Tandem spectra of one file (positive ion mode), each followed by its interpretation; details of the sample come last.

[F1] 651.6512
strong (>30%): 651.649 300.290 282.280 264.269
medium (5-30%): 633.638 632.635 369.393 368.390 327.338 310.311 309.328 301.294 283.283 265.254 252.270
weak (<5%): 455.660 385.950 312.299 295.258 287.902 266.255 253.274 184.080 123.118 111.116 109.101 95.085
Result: Reads as inorganic or metal-containing ion. This scan alone may not settle the call. RT = 23.9 min

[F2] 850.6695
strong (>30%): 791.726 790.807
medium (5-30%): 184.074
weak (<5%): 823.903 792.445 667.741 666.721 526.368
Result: The ion is C50H93NO7P+. This scan alone may not settle the call. Some main peaks are unassigned, so the spectrum may be mixed. RT = 23.8 min

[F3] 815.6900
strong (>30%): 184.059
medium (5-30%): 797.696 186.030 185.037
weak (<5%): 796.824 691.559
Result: Ion formula probably C47H94N2O6P+. What was isolated is the M+2 isotope of that ion. RT = 23.3 min

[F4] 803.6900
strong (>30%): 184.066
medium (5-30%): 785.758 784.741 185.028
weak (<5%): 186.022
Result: Ion formula probably C46H94N2O6P+. What was isolated is the M+2 isotope of that ion. RT = 23.9 min

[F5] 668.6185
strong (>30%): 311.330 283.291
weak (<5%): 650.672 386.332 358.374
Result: Ion formula probably C41H82NO5+. RT = 23.8 min.
Peak formulas, by exact mass: 311.330 = C21H43O+

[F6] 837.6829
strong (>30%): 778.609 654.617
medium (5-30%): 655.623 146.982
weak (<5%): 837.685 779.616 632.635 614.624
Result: Likely the lipid SM 42:1;O2 (C47H95N2O6P, [M+Na]+). RT = 24.1 min.
Peak formulas, by exact mass: 837.685 = C47H95N2NaO6P+ precursor; 778.609 = C44H86NNaO6P+ (loss of C3H9N); 146.982 = C2H5NaO4P+

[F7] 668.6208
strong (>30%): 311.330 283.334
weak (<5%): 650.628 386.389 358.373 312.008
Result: The ion is C41H82NO5+. This scan alone may not settle the call. RT = 23.6 min

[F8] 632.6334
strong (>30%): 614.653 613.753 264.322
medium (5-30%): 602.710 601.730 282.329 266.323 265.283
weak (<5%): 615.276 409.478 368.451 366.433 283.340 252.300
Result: Reads as inorganic or metal-containing ion. RT = 24.4 min

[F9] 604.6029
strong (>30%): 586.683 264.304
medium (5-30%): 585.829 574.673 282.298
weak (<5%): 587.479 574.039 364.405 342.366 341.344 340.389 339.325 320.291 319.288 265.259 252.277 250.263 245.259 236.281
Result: The ion is C40H78NO2+. This scan alone may not settle the call. Some main peaks are unassigned, so the spectrum may be mixed. RT = 23.6 min

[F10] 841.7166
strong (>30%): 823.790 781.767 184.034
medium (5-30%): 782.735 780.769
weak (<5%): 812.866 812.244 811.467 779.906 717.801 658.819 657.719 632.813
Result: The ion is C49H98N2O6P+. This scan alone may not settle the call. Some main peaks are unassigned, so the spectrum may be mixed. RT = 24.3 min

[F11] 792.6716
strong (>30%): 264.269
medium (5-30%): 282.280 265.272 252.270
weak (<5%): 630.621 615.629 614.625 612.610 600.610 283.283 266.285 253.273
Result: Likely the lipid HexCer 42:2;O2 (C48H91NO8, [M+H-H2O]+). RT = 23.4 min.
Peak formulas, by exact mass: 614.625 = C42H80NO+; 282.280 = C18H36NO+; 264.269 = C18H34N+; 252.270 = C17H34N+

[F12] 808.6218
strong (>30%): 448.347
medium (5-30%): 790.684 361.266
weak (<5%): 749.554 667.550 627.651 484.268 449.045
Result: The ion is C47H87NO7P+. This scan alone may not settle the call. RT = 24.1 min

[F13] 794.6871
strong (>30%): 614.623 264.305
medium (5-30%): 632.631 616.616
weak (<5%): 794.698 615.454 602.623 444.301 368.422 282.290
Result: A weak lead: HexCer 42:1;O2, C48H93NO8, [M+H-H2O]+. RT = 24.4 min.
Peak formulas, by exact mass: 614.623 = C42H80NO+; 602.623 = C41H80NO+

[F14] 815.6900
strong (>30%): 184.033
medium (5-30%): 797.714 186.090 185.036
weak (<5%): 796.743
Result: Ion formula probably C47H94N2O6P+. What was isolated is the M+2 isotope of that ion. RT = 23.1 min

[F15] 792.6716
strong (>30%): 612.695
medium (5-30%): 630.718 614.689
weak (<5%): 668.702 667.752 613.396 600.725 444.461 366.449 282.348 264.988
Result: The ion is C48H90NO7+. This scan alone may not settle the call. Some main peaks are unassigned, so the spectrum may be mixed. RT = 23.4 min

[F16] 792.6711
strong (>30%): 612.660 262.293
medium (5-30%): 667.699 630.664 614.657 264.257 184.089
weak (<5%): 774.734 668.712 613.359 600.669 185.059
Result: A weak lead: HexCer 42:2;O2, C48H91NO8, [M+H-H2O]+. This scan alone may not settle the call. RT = 23.7 min

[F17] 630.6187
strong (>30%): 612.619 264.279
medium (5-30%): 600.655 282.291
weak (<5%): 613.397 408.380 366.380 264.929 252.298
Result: Ion formula probably C42H80NO2+. This scan alone may not settle the call. Some main peaks are unassigned, so the spectrum may be mixed. RT = 24.4 min

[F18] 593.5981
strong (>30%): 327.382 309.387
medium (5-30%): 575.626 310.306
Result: The ion is C38H77N2O2+. This scan alone may not settle the call. Some main peaks are unassigned, so the spectrum may be mixed. RT = 23.9 min

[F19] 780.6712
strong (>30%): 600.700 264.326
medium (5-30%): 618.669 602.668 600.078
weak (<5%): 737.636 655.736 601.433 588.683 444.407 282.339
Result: The ion is C47H90NO7+. This scan alone may not settle the call. Some main peaks are unassigned, so the spectrum may be mixed. RT = 24.0 min

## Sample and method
Species: Homo sapiens
Instrument: LTQ Velos ETD
Run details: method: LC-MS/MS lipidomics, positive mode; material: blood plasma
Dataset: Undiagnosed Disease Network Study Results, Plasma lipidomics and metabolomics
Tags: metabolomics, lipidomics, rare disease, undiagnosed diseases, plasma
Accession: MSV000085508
